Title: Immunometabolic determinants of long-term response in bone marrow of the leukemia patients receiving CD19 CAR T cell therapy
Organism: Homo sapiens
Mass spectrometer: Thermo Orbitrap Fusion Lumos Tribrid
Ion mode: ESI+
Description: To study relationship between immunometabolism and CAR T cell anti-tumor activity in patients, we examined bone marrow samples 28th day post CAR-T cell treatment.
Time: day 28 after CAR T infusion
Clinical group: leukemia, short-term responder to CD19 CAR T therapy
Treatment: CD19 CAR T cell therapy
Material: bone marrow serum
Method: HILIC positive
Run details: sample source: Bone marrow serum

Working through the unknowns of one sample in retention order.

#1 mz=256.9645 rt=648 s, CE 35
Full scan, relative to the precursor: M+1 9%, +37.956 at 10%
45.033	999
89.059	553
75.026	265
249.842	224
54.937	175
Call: Small ions: 45.033 C2H5O+. No confident formula. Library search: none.

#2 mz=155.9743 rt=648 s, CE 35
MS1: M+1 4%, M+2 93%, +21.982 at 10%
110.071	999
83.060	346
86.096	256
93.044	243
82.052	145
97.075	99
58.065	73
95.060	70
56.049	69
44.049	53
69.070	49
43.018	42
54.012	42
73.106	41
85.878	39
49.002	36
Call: No confident formula. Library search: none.

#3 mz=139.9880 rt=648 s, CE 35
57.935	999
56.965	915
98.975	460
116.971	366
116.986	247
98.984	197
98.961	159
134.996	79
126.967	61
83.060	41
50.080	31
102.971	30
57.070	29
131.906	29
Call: Reads as inorganic or metal-containing ion. Estimated probability 0.80. The spectrum may be mixed.

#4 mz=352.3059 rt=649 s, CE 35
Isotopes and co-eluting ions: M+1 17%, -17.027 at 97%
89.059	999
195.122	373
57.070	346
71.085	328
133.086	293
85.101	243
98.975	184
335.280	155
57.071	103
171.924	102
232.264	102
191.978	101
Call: [M+NH4]+ of C18H38O5; a weak lead is 2-[2-[2-(2-decoxyethoxy)ethoxy]ethoxy]ethanol, CCCCCCCCCCOCCOCCOCCOCCO or something close to it. Class: Organooxygen compounds. Estimated probability 0.56.
Ranked candidates for C18H38O5 [M+NH4]+: 2-[2-[2-(2-decoxyethoxy)ethoxy]ethoxy]ethanol, CCCCCCCCCCOCCOCCOCCOCCO (0.56); 2-[2-[2-[2-(8-methylnonoxy)ethoxy]ethoxy]ethoxy]ethanol, CC(C)CCCCCCCOCCOCCOCCOCCO (0.08); not listed (0.36)
Annotated peaks: 195.122: C8H19O5+ (loss of C10H23N); 85.101: C6H13+; 71.085: C5H11+; 57.070: C4H9+

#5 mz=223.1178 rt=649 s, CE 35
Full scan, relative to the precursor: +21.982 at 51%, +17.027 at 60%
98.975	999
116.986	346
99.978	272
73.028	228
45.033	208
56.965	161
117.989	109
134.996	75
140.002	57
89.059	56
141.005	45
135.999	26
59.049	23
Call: Best ion formula, uncertain: C9H19O6+. Much of the strong signal is not assigned to this ion.

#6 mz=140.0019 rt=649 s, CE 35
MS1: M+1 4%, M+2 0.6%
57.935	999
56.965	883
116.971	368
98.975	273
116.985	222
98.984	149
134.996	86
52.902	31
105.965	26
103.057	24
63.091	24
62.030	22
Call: Reads as inorganic or metal-containing ion. Estimated probability 0.80.

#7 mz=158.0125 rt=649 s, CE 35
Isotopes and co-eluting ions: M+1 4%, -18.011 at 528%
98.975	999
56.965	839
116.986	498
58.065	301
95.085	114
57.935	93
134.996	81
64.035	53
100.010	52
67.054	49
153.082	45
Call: Reads as inorganic or metal-containing ion. Estimated probability 0.80.

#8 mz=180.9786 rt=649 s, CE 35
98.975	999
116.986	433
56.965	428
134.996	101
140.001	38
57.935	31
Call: Reads as inorganic or metal-containing ion. Estimated probability 0.80. The spectrum may be mixed.
